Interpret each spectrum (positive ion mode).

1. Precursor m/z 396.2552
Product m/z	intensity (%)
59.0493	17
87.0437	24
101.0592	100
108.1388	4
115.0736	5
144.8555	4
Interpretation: Tentative formulas, best first: C18H38NO8+ 0.52; C22H38NO3S+ 0.09. If right, neutral C18H34O8, [M+NH4]+. Under C18H38NO8+: assigned ions: 115.0736 C6H11O2+, 101.0592 C5H9O2+, 87.0437 C4H7O2+, 59.0493 C3H7O+. RT = 9.1 min

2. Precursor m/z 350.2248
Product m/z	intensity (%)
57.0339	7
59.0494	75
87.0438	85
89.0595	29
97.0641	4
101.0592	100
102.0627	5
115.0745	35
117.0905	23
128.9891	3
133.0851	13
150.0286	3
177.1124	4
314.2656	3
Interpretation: Tentative formulas, best first: C15H32N3O6+ 0.25. By mass alone: 133.0851 C6H13O3+, 117.0905 C6H13O2+, 115.0745 C6H11O2+, 101.0592 C5H9O2+, 89.0595 C4H9O2+, 87.0438 C4H7O2+, 59.0494 C3H7O+. Commonly read as 89.0595 (polyethylene glycol unit), though other structures fit. RT = 9.4 min

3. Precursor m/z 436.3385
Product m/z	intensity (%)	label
57.0702	16	C4H9+
71.0856	19	C5H11+
101.0587	16	C5H9O2+
121.8361	4
149.0219	100	C8H5O3+
167.0320	8	C8H7O4+
235.7699	4
297.2075	4
314.3700	4
412.9941	4
Interpretation: [M+NH4]+ of C26H42O4; probably Diisononyl phthalate, CC(C)CCCCCCOC(=O)c1ccccc1C(=O)OCCCCCCC(C)C or a near isomer. Likely class: Benzene and substituted derivatives. RT = 9.4 min.
Candidates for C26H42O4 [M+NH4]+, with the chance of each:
Diisononyl phthalate, CC(C)CCCCCCOC(=O)c1ccccc1C(=O)OCCCCCCC(C)C: 0.40
Bis(3,5,5-trimethylhexyl) phthalate, CC(CCOC(=O)c1ccccc1C(=O)OCCC(C)CC(C)(C)C)CC(C)(C)C: 0.06
Dinonyl phthalate, CCCCCCCCCOC(=O)c1ccccc1C(=O)OCCCCCCCCC: 0.04
none of these: 0.50

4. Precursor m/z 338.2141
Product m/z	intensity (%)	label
59.0494	36	C3H7O+
87.0439	42	C4H7O2+
101.0592	100	C5H9O2+
102.0629	3
115.0742	3
147.0903	2
173.8660	2
Interpretation: Ion formula probably C15H32NO7+. RT = 6.8 min.
Candidates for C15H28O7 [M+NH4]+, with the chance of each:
2-[2-[2-(2-acetyloxypropoxy)propoxy]propoxy]ethyl acetate, CC(=O)OCCOCC(C)OCC(C)OCC(C)OC(C)=O: 0.15
none of these: 0.85

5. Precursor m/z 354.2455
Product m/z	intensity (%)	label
57.0338	8	C3H5O+
59.0494	89	C3H7O+
87.0439	100	C4H7O2+
91.0570	13
95.0153	4
97.0645	6	C6H9O+
99.0802	4
101.0596	32	C5H9O2+
114.8754	4
115.0745	15	C6H11O2+
117.0903	15	C6H13O2+
266.8073	4
298.7298	4
308.8937	6
Interpretation: Ion formula probably C16H36NO7+. RT = 8.9 min

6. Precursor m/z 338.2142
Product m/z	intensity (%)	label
57.0338	3
59.0494	32	C3H7O+
87.0438	37	C4H7O2+
101.0592	100	C5H9O2+
102.0624	3
115.0745	4
Interpretation: Ion formula probably C15H32NO7+. RT = 9.5 min.
Candidates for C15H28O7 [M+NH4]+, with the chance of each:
2-[2-[2-(2-acetyloxypropoxy)propoxy]propoxy]ethyl acetate, CC(=O)OCCOCC(C)OCC(C)OCC(C)OC(C)=O: 0.15
none of these: 0.85

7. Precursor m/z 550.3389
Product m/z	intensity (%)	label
57.0339	4
59.9436	3
87.0439	5	C4H7O2+
89.0595	100	C4H9O2+
101.0592	15	C5H9O2+
106.9869	3
133.0846	60	C6H13O3+
421.6961	4
Interpretation: [M+NH4]+ of C23H48O13; a weak lead is OCCOCCOCCOCC(COCCOCCO)(COCCOCCO)COCCOCCO or something close to it. RT = 9.1 min

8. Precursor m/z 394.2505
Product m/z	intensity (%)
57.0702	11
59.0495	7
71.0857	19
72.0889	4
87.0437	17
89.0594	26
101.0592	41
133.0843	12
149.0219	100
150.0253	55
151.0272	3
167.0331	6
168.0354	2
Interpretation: By mass alone: 101.0592 C5H9O2+, 89.0594 C4H9O2+, 87.0437 C4H7O2+, 71.0857 C5H11+, 59.0495 C3H7O+. Commonly read as 89.0594 (polyethylene glycol unit), though other structures fit. RT = 9.5 min

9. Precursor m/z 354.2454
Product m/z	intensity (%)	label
59.0494	100	C3H7O+
64.0340	4
69.0700	5	C5H9+
83.0640	5
83.9265	4
87.0439	81	C4H7O2+
91.0572	24
101.0592	44	C5H9O2+
115.0746	22	C6H11O2+
117.0900	11	C6H13O2+
120.9240	5
285.0076	8
Interpretation: Likely formula C16H32O7 ([M+NH4]+, ion C16H36NO7+). RT = 7.8 min

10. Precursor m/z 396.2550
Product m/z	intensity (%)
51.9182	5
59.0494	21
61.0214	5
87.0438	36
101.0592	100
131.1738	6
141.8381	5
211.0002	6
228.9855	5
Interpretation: Tentative formulas, best first: C18H38NO8+ 0.49. By mass alone: 101.0592 C5H9O2+, 87.0438 C4H7O2+, 59.0494 C3H7O+. RT = 6.8 min

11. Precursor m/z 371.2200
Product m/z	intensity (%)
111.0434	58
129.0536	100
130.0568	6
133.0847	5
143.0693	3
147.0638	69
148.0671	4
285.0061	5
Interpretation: Tentative formulas, best first: C23H31O4+ 0.28. By mass alone: 129.0536 C6H9O3+, 111.0434 C6H7O2+. RT = 8.9 min

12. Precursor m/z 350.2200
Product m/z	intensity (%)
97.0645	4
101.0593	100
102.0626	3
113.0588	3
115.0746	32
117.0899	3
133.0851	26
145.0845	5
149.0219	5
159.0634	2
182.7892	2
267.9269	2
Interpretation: By mass alone: 133.0851 C6H13O3+, 115.0746 C6H11O2+, 101.0593 C5H9O2+. Commonly read as 133.0851 (polyethylene glycol unit), though other structures fit. RT = 9.4 min

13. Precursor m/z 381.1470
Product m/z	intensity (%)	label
59.0495	42	C3H7O+
70.0652	27	C4H8N+
87.0439	100	C4H7O2+
101.0592	75	C5H9O2+
114.0543	11	C5H8NO2+
115.0748	10	C6H11O2+
132.0647	41	C5H10NO3+
160.0591	39	C6H10NO4+
216.0534	7
286.9274	7
324.9883	8
Interpretation: Tentatively EGTA, O=C(O)CN(CCOCCOCCN(CC(=O)O)CC(=O)O)CC(=O)O (C14H24N2O10, [M+H]+). RT = 6.8 min.
Candidates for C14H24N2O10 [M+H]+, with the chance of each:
EGTA, O=C(O)CN(CCOCCOCCN(CC(=O)O)CC(=O)O)CC(=O)O: 0.57
CC(=O)ON(CCOCCOCCN(OC(C)=O)OC(C)=O)OC(C)=O: 0.07
none of these: 0.36

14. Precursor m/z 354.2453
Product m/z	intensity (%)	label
59.0494	100	C3H7O+
60.0526	4
61.0735	5
69.1033	5
82.0786	5
87.0439	99	C4H7O2+
91.0570	22
92.0443	7
97.0648	6	C6H9O+
99.9374	5
101.0592	32	C5H9O2+
115.0745	21	C6H11O2+
117.0906	19	C6H13O2+
210.0578	5
Interpretation: Likely formula C16H32O7 ([M+NH4]+, ion C16H36NO7+). RT = 7.3 min

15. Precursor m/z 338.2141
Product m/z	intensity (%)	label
57.0338	2
59.0494	39	C3H7O+
87.0439	44	C4H7O2+
88.0472	2
100.0995	2
101.0592	100	C5H9O2+
102.0623	5
117.0900	3
179.1728	2
Interpretation: Ion formula probably C15H32NO7+. RT = 8.6 min.
Candidates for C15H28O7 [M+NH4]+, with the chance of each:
2-[2-[2-(2-acetyloxypropoxy)propoxy]propoxy]ethyl acetate, CC(=O)OCCOCC(C)OCC(C)OCC(C)OC(C)=O: 0.15
none of these: 0.85

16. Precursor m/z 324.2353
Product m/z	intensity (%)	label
57.0338	7	C3H5O+
57.0702	4
59.0494	96	C3H7O+
87.0438	100	C4H7O2+
88.0473	4
92.0377	7
97.0645	18	C6H9O+
101.0594	23	C5H9O2+
115.0746	66	C6H11O2+
116.0776	6
117.0902	20	C6H13O2+
122.0791	4
305.9583	3
314.7401	4
Interpretation: Likely formula C15H30O6 ([M+NH4]+, ion C15H34NO6+). RT = 9.5 min

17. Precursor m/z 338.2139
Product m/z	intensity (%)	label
57.0338	2
59.0494	44	C3H7O+
87.0438	47	C4H7O2+
89.9129	2
92.0433	2
101.0592	100	C5H9O2+
102.0625	3
117.0903	3
299.8341	2
Interpretation: Ion formula probably C15H32NO7+. RT = 6.4 min.
Candidates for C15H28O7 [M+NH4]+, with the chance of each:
2-[2-[2-(2-acetyloxypropoxy)propoxy]propoxy]ethyl acetate, CC(=O)OCCOCC(C)OCC(C)OCC(C)OC(C)=O: 0.15
none of these: 0.85

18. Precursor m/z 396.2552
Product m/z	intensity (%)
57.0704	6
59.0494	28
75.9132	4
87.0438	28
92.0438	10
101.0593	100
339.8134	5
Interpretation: Tentative formulas, best first: C18H38NO8+ 0.57. If right, neutral C18H34O8, [M+NH4]+. Under C18H38NO8+: assigned ions: 101.0593 C5H9O2+, 87.0438 C4H7O2+, 59.0494 C3H7O+, 57.0704 C4H9+. RT = 8.5 min

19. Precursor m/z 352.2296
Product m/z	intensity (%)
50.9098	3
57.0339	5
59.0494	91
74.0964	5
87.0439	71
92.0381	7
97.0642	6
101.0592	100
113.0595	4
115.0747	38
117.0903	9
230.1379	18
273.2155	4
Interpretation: Tentative formulas, best first: C16H34NO7+ 0.79. If right, neutral C16H30O7, [M+NH4]+. Under C16H34NO7+: fragment formulas: 117.0903 C6H13O2+, 115.0747 C6H11O2+, 101.0592 C5H9O2+, 97.0642 C6H9O+, 87.0439 C4H7O2+, 59.0494 C3H7O+, 57.0339 C3H5O+. RT = 8.0 min

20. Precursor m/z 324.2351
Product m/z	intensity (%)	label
57.0338	10	C3H5O+
57.0702	5	C4H9+
59.0495	86	C3H7O+
69.0701	4	C5H9+
83.0856	4	C6H11+
87.0438	100	C4H7O2+
92.0375	4
97.0644	28	C6H9O+
98.9837	4
101.0593	40	C5H9O2+
115.0745	44	C6H11O2+
117.0902	19	C6H13O2+
149.0226	8
240.0684	4
Interpretation: Likely formula C15H30O6 ([M+NH4]+, ion C15H34NO6+). RT = 7.0 min

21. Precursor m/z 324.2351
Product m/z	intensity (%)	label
57.0340	6	C3H5O+
57.0702	3
59.0494	81	C3H7O+
69.0699	4
74.0966	3
87.0440	100	C4H7O2+
87.0803	5	C5H11O+
97.0644	15	C6H9O+
98.9836	3
101.0592	27	C5H9O2+
115.0744	46	C6H11O2+
117.0906	18	C6H13O2+
149.0224	6
232.8655	3
Interpretation: Likely formula C15H30O6 ([M+NH4]+, ion C15H34NO6+). RT = 7.7 min

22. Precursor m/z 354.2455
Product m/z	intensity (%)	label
59.0494	100	C3H7O+
87.0438	65	C4H7O2+
88.0472	3
89.0591	4	C4H9O2+
91.0570	14
97.0648	4	C6H9O+
101.0593	23	C5H9O2+
102.0628	4
115.0745	20	C6H11O2+
117.0906	5	C6H13O2+
229.8549	3
283.0498	3
285.0060	5
308.8966	4
Interpretation: Likely formula C16H32O7 ([M+NH4]+, ion C16H36NO7+). RT = 9.4 min

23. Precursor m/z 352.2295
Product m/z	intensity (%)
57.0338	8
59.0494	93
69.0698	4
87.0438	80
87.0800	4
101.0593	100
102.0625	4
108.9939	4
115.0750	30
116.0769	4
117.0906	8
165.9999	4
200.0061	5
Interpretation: Tentative formulas, best first: C16H34NO7+ 0.84. If right, neutral C16H30O7, [M+NH4]+. Under C16H34NO7+: fragment formulas: 117.0906 C6H13O2+, 115.0750 C6H11O2+, 101.0593 C5H9O2+, 87.0800 C5H11O+, 87.0438 C4H7O2+, 59.0494 C3H7O+, 57.0338 C3H5O+. RT = 6.8 min

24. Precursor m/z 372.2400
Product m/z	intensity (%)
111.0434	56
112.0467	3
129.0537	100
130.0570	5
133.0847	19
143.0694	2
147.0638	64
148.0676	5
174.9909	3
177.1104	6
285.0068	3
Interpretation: By mass alone: 129.0537 C6H9O3+, 111.0434 C6H7O2+. RT = 9.5 min

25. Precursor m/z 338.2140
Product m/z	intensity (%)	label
57.0339	3
59.0494	46	C3H7O+
87.0439	52	C4H7O2+
88.0764	2
92.0377	3
101.0593	100	C5H9O2+
102.0627	5
105.9544	2
136.0667	3
146.1707	2
298.8427	2
Interpretation: Ion formula probably C15H32NO7+. RT = 7.7 min.
Candidates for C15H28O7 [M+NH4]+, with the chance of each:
2-[2-[2-(2-acetyloxypropoxy)propoxy]propoxy]ethyl acetate, CC(=O)OCCOCC(C)OCC(C)OCC(C)OC(C)=O: 0.15
none of these: 0.85

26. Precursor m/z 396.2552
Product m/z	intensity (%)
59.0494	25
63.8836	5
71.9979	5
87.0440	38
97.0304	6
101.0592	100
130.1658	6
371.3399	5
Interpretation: Tentative formulas, best first: C18H38NO8+ 0.55. If right, neutral C18H34O8, [M+NH4]+. Under C18H38NO8+: fragment formulas: 101.0592 C5H9O2+, 87.0440 C4H7O2+, 59.0494 C3H7O+. RT = 8.2 min

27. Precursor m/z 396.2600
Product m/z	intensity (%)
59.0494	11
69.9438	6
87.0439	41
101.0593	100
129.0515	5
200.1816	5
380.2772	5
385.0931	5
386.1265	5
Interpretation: By mass alone: 101.0593 C5H9O2+, 87.0439 C4H7O2+, 59.0494 C3H7O+. RT = 9.5 min

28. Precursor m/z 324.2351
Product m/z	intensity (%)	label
57.0338	16	C3H5O+
59.0494	89	C3H7O+
69.0699	8	C5H9+
83.0854	5	C6H11+
87.0439	100	C4H7O2+
97.0644	19	C6H9O+
98.9834	6
101.0592	36	C5H9O2+
115.0747	56	C6H11O2+
116.0781	5
117.0902	15	C6H13O2+
168.1674	4
246.9357	4
261.1135	4
Interpretation: Likely formula C15H30O6 ([M+NH4]+, ion C15H34NO6+). RT = 8.4 min

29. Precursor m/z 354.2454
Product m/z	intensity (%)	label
52.9907	4
57.0339	6	C3H5O+
59.0495	100	C3H7O+
73.0469	5
87.0439	76	C4H7O2+
91.0572	29
101.0591	31	C5H9O2+
105.9068	5
115.0744	26	C6H11O2+
117.0903	10	C6H13O2+
163.8625	4
285.0040	6
Interpretation: Ion formula probably C16H36NO7+. RT = 6.4 min

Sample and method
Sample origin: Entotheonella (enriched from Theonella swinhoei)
MS platform: Q Exactive
Project: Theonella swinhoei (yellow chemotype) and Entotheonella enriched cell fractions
